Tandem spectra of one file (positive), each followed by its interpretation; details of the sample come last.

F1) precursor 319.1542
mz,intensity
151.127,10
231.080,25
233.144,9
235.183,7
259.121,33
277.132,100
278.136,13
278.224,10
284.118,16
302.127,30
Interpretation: Ion formula probably C14H19N6O3+. A better scan would help confirm this. tR 171 s.
Fragment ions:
  231.080 = C12H11N2O3+ loss of C2H8N4
  259.121 = C13H15N4O2+ loss of CH4N2O
  277.132 = C13H17N4O3+ loss of CH2N2
  284.118 = C14H14N5O2+ loss of H2O + NH3
  302.127 = C14H16N5O3+ loss of NH3

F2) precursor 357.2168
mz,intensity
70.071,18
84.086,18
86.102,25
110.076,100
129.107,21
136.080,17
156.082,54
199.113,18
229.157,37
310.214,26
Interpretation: Ion formula probably C16H29N4O5+. A better scan would help confirm this. tR 172 s.

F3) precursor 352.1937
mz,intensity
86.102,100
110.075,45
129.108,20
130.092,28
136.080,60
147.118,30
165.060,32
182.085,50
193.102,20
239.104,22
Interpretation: By mass alone: 147.118 C11H15+. tR 173 s.

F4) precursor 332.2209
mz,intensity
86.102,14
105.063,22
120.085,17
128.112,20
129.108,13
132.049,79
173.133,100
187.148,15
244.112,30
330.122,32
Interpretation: Likely formula C15H29N3O5 ([M+H]+, ion C15H30N3O5+). Some main peaks are unassigned, so the spectrum may be mixed. tR 176 s.

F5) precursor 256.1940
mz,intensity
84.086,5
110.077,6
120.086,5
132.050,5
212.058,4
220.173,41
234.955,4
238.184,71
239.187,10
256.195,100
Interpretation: Mass differences fit H2O to 238.184, 2 H2O to 220.173. tR 177 s.

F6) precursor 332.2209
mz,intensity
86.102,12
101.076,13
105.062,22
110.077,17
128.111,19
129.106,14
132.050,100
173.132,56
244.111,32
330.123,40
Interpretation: Likely formula C15H29N3O5 ([M+H]+, ion C15H30N3O5+). Some main peaks are unassigned, so the spectrum may be mixed. tR 179 s.

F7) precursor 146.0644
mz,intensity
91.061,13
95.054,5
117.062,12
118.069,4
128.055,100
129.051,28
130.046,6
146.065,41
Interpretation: Likely formula C6H11NOS ([M+H]+, ion C6H12NOS+). A better scan would help confirm this. tR 182 s.
Fragment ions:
  118.069 = C5H12NS+ loss of CO
  128.055 = C6H10NS+ loss of H2O
  146.065 = precursor

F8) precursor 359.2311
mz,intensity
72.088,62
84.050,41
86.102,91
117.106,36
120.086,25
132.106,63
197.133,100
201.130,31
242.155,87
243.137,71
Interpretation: Composition C16H31N4O5+; not identified further. A better scan would help confirm this. Some main peaks are unassigned, so the spectrum may be mixed. tR 185 s.

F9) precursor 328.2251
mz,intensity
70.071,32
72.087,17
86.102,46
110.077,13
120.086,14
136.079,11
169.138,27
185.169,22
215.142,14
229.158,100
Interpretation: Composition C16H30N3O4+; not identified further. A better scan would help confirm this. Some main peaks are unassigned, so the spectrum may be mixed. tR 185 s.

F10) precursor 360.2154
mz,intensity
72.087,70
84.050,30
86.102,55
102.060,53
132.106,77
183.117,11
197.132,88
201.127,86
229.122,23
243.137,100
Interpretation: Likely formula C16H29N3O6 ([M+H]+, ion C16H30N3O6+). tR 188 s.

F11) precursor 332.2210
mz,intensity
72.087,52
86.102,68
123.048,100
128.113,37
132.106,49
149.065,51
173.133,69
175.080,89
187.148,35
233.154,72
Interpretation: Ion formula probably C15H30N3O5+. A better scan would help confirm this. Some main peaks are unassigned, so the spectrum may be mixed. tR 188 s.

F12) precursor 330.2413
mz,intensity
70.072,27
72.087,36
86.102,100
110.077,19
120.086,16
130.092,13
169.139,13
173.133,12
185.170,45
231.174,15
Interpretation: Ion formula probably C16H32N3O4+. A better scan would help confirm this. Some main peaks are unassigned, so the spectrum may be mixed. tR 191 s.

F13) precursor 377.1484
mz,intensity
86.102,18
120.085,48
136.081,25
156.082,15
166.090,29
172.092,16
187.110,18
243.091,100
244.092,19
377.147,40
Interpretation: Likely Riboflavin, Cc1cc2nc3c(=O)[nH]c(=O)nc-3n(CC(O)C(O)C(O)CO)c2cc1C (C17H20N4O6, [M+H]+). tR 191 s.

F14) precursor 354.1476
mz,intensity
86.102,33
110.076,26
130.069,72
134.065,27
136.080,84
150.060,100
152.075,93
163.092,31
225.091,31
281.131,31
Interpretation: Ion formula probably C19H20N3O4+. Some main peaks are unassigned, so the spectrum may be mixed. tR 192 s.

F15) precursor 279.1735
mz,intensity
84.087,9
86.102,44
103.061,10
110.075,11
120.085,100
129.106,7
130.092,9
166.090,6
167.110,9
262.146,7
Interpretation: Composition C15H23N2O3+; not identified further. A better scan would help confirm this. Some main peaks are unassigned, so the spectrum may be mixed. tR 193 s.

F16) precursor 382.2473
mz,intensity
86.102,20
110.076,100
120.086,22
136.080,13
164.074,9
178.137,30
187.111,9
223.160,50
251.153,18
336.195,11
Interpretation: Composition C18H32N5O4+; not identified further. Some main peaks are unassigned, so the spectrum may be mixed. tR 194 s.

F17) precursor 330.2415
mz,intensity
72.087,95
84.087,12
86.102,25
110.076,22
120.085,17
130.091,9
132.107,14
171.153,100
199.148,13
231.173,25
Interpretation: Ion formula probably C16H32N3O4+. A better scan would help confirm this. Some main peaks are unassigned, so the spectrum may be mixed. tR 194 s.

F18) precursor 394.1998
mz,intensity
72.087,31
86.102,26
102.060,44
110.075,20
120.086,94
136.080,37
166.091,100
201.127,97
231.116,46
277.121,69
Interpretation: Composition C19H28N3O6+; not identified further. tR 195 s.

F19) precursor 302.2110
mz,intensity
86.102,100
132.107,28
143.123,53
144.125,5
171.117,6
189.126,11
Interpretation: Likely formula C14H27N3O4 ([M+H]+, ion C14H28N3O4+). Some main peaks are unassigned, so the spectrum may be mixed. tR 199 s.

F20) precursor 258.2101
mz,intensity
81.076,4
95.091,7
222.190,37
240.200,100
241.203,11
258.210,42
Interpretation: Mass differences fit H2O to 240.200, 2 H2O to 222.190. tR 199 s.

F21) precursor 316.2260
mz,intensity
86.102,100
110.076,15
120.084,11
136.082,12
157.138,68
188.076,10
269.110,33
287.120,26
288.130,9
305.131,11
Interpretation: Ion formula probably C15H30N3O4+. A better scan would help confirm this. Some main peaks are unassigned, so the spectrum may be mixed. tR 200 s.

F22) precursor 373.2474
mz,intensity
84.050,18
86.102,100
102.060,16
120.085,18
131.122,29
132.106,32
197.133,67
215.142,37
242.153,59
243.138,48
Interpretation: Likely formula C17H32N4O5 ([M+H]+, ion C17H33N4O5+). tR 202 s.

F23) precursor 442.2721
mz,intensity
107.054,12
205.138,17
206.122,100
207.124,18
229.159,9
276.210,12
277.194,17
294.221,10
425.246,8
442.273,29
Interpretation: Ion formula probably C25H36N3O4+. A better scan would help confirm this. Some main peaks are unassigned, so the spectrum may be mixed. tR 205 s.

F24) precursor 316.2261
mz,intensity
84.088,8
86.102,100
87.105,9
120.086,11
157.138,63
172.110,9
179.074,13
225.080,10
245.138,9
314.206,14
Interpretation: Ion formula probably C15H30N3O4+. Some main peaks are unassigned, so the spectrum may be mixed. tR 205 s.

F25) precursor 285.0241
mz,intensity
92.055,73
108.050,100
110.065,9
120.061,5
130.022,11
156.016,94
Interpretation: Ion formula probably C10H10ClN4O2S+. A better scan would help confirm this. Some main peaks are unassigned, so the spectrum may be mixed. tR 206 s.

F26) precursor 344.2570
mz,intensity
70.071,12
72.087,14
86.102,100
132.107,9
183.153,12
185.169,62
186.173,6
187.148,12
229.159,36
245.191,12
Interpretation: Ion formula probably C17H34N3O4+. A better scan would help confirm this. Some main peaks are unassigned, so the spectrum may be mixed. tR 206 s.

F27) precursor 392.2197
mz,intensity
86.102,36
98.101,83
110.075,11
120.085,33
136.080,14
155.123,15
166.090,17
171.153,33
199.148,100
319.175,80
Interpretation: Ion formula probably C20H30N3O5+. A better scan would help confirm this. tR 208 s.

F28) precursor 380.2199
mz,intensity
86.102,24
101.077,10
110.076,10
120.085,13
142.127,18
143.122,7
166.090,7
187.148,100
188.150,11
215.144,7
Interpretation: Composition C19H30N3O5+; not identified further. A better scan would help confirm this. tR 208 s.

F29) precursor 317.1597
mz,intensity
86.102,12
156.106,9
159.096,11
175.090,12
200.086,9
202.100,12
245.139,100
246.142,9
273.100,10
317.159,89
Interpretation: Ranked ion formulas (unconfirmed): C15H25O7+ 0.09. tR 209 s.

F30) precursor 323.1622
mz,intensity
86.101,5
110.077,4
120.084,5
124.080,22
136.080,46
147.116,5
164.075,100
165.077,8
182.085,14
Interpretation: Ion formula probably C16H23N2O5+. Some main peaks are unassigned, so the spectrum may be mixed. tR 209 s.

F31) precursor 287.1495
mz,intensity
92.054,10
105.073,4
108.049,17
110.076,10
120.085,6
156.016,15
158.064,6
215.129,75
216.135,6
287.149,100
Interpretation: Likely formula C12H24O6 ([M+Na]+, ion C12H24NaO6+). Class: Carboxylic acids and derivatives. A better scan would help confirm this. tR 213 s.
Chance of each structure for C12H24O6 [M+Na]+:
  3-[2-[2-(2-propoxyethoxy)ethoxy]ethoxy]propanoic acid, CCCOCCOCCOCCOCCC(=O)O 0.39
  none of these 0.61

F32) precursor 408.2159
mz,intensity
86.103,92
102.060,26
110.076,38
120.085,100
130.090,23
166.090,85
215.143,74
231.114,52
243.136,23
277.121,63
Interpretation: Likely formula C20H29N3O6 ([M+H]+, ion C20H30N3O6+). tR 213 s.

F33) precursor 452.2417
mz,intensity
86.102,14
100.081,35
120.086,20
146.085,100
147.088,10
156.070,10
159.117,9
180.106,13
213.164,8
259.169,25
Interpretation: Likely formula C22H33N3O7 ([M+H]+, ion C22H34N3O7+). tR 215 s.
Fragment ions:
  146.085 = C9H10N2+•
  213.164 = C16H21+
  259.169 = C12H23N2O4+

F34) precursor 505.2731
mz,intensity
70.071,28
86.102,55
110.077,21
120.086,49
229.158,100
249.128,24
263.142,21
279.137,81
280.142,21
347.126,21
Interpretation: Not annotated. tR 218 s.

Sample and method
Source: Mus musculus
Instrument: impact
Study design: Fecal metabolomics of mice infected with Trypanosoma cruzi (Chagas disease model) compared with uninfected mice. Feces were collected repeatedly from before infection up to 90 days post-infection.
Sample: infection phase: post; time: day 49 post-infection; extract: 50% methanol; health: Chagas disease (infected); treatment: Trypanosoma cruzi infection (CL+Luc); method: LC-MS C18 positive ESI, maXis Impact; latitude and longitude as deposited: 32.84 N, 117.26 W; material: feces
